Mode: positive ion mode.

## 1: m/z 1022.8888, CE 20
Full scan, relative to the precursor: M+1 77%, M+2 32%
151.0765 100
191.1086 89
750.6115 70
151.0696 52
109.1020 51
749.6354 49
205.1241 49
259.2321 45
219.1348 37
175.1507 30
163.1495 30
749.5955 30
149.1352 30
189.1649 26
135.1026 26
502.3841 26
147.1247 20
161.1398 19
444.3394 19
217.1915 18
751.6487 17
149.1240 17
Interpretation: Small ions: 163.1495 C12H19+, 161.1398 C6H17N4O+, 147.1247 C5H15N4O+, 109.1020 C8H13+. RT = 530 s

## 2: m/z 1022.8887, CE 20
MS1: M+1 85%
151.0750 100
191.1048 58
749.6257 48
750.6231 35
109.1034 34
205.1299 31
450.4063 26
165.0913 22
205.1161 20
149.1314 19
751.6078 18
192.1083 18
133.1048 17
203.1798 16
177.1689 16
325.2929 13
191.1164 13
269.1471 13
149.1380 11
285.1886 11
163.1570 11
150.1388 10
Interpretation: Small ions: 163.1570 C6H19N4O+, 149.1380 C5H17N4O+. RT = 532 s

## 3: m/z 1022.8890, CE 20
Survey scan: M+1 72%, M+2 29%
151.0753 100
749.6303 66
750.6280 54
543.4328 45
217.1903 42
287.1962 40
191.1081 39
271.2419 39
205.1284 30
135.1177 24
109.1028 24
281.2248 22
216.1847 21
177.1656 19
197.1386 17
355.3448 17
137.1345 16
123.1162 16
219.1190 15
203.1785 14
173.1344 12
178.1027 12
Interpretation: Small ions: 135.1177 C10H15+, 109.1028 C8H13+. RT = 533 s

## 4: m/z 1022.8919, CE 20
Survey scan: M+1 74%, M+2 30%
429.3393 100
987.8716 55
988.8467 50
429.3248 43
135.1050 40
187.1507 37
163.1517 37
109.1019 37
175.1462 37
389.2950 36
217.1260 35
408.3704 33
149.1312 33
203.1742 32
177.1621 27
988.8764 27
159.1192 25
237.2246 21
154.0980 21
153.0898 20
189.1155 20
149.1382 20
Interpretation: Small ions: 149.1382 C5H17N4O+, 109.1019 C8H13+. RT = 545 s

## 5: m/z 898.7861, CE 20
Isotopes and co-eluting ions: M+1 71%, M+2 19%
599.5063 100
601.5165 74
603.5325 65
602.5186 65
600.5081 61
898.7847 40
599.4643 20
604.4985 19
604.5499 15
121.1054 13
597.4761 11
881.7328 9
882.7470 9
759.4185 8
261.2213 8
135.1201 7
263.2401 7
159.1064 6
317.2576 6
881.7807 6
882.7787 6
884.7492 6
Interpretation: Tentative composition C57H104NO6+. Estimated probability 0.88. RT = 499 s.
Peak formulas, by exact mass: 261.2213 C18H29O+ | 599.4643 C38H63O5+ | 599.5063 C39H67O4+ | 601.5165 C39H69O4+ | 602.5186 C38H68NO4+ | 603.5325 C39H71O4+ | 604.4985 C37H66NO5+ | 604.5499 C35H74NO6+ | 882.7470 C56H100NO6+ loss of CH4 | 898.7847 C57H104NO6+ (precursor)

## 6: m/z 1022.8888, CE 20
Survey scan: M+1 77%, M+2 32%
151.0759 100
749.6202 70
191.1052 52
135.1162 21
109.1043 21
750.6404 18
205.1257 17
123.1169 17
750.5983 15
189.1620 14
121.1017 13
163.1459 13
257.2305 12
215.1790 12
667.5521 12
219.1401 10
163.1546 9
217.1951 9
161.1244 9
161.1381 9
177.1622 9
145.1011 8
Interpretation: Small ions: 163.1546 C6H19N4O+, 121.1017 C9H13+. RT = 531 s

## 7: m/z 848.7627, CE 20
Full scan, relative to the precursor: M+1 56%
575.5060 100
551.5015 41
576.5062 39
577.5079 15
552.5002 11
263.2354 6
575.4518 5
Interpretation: Tentative composition C53H102NO6+. RT = 508 s.
Peak formulas, by exact mass: 263.2354 C18H31O+ | 551.5015 C35H67O4+ | 552.5002 C34H66NO4+ | 575.5060 C37H67O4+

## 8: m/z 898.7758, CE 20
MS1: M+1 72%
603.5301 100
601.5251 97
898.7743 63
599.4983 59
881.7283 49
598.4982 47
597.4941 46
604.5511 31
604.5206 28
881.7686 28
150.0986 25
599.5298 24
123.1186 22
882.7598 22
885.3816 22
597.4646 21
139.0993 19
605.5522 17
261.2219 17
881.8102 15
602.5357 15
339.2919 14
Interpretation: Small ions: 123.1186 C9H15+. RT = 503 s

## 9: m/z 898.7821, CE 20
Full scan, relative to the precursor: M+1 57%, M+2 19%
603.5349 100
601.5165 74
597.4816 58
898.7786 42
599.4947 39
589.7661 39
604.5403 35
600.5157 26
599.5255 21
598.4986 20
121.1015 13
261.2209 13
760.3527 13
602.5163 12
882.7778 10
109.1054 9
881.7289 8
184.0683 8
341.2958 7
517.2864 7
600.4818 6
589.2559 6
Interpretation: Tentative composition C57H104NO6+. Estimated probability 0.88. RT = 501 s.
Peak formulas, by exact mass: 121.1015 C9H13+ | 261.2209 C18H29O+ | 597.4816 C39H65O4+ | 598.4986 C35H68NO6+ | 599.5255 C36H71O6+ | 600.5157 C35H70NO6+ | 601.5165 C39H69O4+ | 602.5163 C38H68NO4+ | 603.5349 C39H71O4+ | 898.7786 C57H104NO6+ (precursor)

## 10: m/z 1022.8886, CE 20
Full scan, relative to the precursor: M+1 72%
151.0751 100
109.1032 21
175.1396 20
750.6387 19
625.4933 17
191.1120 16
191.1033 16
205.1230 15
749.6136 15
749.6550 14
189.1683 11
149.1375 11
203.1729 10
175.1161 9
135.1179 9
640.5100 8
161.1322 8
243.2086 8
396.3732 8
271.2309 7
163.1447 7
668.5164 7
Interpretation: Small ions: 135.1179 C10H15+. RT = 533 s

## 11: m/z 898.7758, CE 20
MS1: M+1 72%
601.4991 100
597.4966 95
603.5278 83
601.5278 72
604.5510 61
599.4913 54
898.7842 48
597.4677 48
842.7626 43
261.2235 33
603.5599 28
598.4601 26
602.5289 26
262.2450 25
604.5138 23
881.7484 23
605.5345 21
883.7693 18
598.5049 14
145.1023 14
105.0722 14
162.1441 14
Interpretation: The ion is C57H104NO6+. This scan alone may not settle the call. Estimated probability 0.97. RT = 503 s.
Peak formulas, by exact mass: 145.1023 C11H13+ | 261.2235 C18H29O+ | 598.5049 C35H68NO6+ | 603.5599 C36H75O6+ | 604.5510 C35H74NO6+ | 842.7626 C54H100NO5+ loss of C3H4O | 898.7842 C57H104NO6+ (precursor)

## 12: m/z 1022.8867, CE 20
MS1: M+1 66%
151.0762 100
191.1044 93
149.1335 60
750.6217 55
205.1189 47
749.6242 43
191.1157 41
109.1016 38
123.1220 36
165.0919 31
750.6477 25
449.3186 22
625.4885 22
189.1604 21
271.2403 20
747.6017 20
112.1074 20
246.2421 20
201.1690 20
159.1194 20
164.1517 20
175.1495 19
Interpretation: Small ions: 149.1335 C11H17+, 109.1016 C8H13+. RT = 529 s

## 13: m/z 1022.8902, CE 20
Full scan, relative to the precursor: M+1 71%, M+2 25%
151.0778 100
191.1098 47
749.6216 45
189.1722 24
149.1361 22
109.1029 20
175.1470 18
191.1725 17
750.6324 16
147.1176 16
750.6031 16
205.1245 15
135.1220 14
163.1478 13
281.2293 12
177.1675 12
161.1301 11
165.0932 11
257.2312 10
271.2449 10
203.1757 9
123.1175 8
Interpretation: Small ions: 123.1175 C9H15+, 109.1029 C8H13+. RT = 531 s

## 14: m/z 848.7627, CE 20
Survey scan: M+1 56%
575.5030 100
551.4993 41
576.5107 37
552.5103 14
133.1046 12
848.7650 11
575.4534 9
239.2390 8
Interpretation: Tentative composition C53H102NO6+. RT = 508 s.
Peak formulas, by exact mass: 239.2390 C16H31O+ | 551.4993 C35H67O4+ | 575.5030 C37H67O4+ | 848.7650 C53H102NO6+ (precursor)

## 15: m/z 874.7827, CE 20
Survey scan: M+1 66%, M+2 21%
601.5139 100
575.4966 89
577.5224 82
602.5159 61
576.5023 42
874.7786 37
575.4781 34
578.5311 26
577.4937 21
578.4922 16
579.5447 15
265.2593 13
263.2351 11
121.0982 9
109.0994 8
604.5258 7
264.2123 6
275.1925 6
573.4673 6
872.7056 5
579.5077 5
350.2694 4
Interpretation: The ion is C55H104NO6+. Class: Glycerolipids. This scan alone may not settle the call. Estimated probability 0.96. RT = 512 s.
Peak formulas, by exact mass: 109.0994 C8H13+ | 263.2351 C18H31O+ | 350.2694 C21H36NO3+ | 577.5224 C37H69O4+ | 601.5139 C39H69O4+ | 602.5159 C38H68NO4+ | 604.5258 C38H70NO4+ | 874.7786 C55H104NO6+ (precursor)

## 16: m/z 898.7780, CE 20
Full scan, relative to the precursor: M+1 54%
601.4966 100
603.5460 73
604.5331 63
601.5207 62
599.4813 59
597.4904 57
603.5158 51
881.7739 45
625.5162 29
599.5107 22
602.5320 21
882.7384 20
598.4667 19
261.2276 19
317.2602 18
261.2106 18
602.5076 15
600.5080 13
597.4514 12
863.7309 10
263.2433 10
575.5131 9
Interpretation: Tentative composition C57H104NO6+. Estimated probability 0.58. RT = 502 s.
Peak formulas, by exact mass: 597.4904 C39H65O4+ | 601.5207 C39H69O4+ | 602.5076 C38H68NO4+ | 602.5320 C35H72NO6+ | 604.5331 C38H70NO4+ | 625.5162 C41H69O4+

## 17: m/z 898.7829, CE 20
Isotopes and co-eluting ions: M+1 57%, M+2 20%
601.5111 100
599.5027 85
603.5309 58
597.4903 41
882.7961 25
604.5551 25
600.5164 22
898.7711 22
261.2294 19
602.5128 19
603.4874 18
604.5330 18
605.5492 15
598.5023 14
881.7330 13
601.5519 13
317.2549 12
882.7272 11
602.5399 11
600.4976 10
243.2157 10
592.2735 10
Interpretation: Tentative composition C57H104NO6+. Estimated probability 0.89. RT = 502 s.
Peak formulas, by exact mass: 597.4903 C39H65O4+ | 598.5023 C35H68NO6+ | 599.5027 C39H67O4+ | 600.4976 C38H66NO4+ | 600.5164 C35H70NO6+ | 601.5519 C40H73O3+ | 602.5399 C35H72NO6+ | 603.5309 C39H71O4+ | 604.5551 C35H74NO6+ | 605.5492 C39H73O4+

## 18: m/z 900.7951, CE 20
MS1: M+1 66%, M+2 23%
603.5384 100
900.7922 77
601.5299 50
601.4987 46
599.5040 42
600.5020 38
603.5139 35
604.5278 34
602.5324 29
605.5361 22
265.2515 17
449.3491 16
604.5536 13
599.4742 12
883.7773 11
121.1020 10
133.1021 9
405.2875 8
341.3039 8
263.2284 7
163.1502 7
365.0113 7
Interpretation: Tentative composition C57H106NO6+. Class: Glycerolipids. Estimated probability 0.81. RT = 519 s.
Peak formulas, by exact mass: 121.1020 C9H13+ | 133.1021 C10H13+ | 265.2515 C18H33O+ | 341.3039 C21H41O3+ | 599.5040 C39H67O4+ | 600.5020 C38H66NO4+ | 602.5324 C35H72NO6+ | 603.5384 C39H71O4+ | 604.5278 C38H70NO4+ | 604.5536 C35H74NO6+ | 883.7773 C57H103O6+ loss of NH3 | 900.7922 C57H106NO6+ (precursor)

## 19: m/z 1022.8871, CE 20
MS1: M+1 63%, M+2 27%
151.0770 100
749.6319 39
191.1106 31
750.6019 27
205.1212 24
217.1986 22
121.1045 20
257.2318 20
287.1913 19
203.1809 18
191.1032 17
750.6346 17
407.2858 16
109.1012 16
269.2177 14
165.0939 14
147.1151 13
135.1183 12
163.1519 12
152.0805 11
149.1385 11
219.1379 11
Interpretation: Small ions: 149.1385 C5H17N4O+, 135.1183 C10H15+. RT = 532 s

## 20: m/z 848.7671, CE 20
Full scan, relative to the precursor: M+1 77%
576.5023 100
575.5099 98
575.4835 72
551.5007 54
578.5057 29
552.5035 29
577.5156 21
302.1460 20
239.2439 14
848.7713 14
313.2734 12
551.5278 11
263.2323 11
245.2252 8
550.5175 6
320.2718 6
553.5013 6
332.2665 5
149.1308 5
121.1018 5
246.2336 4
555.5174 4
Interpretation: The ion is C53H102NO6+. This scan alone may not settle the call. Estimated probability 0.98. RT = 512 s.
Peak formulas, by exact mass: 121.1018 C9H13+ | 149.1308 C11H17+ | 245.2252 C18H29+ | 313.2734 C19H37O3+ | 550.5175 C35H68NO3+ | 551.5007 C35H67O4+ | 552.5035 C34H66NO4+ | 576.5023 C36H66NO4+ | 577.5156 C37H69O4+ | 848.7713 C53H102NO6+ (precursor)

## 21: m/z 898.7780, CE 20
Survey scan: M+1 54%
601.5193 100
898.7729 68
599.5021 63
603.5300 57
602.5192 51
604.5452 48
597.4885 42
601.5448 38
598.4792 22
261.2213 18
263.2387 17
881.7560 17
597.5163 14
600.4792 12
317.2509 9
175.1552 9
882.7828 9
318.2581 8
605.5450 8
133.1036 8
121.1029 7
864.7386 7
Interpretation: Mass differences fit NH3 to 881.7560. Small ions: 121.1029 C9H13+. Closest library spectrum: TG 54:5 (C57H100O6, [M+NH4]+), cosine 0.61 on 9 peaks; too weak to name it. RT = 502 s

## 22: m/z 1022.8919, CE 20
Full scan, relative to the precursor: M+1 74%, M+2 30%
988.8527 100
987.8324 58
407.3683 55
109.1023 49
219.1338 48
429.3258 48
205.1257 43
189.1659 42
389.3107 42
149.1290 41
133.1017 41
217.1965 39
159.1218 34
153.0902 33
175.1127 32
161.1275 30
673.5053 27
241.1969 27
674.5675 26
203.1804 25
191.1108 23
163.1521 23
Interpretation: Small ions: 133.1017 C10H13+, 109.1023 C8H13+. RT = 545 s

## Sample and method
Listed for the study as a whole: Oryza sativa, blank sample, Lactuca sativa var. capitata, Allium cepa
Acquired on: Waters Xevo G2 Q-Tof
Sample: organism: Sesamum indicum; growth med: soil (promix and vermiculite); tissue: leaf, stem
Data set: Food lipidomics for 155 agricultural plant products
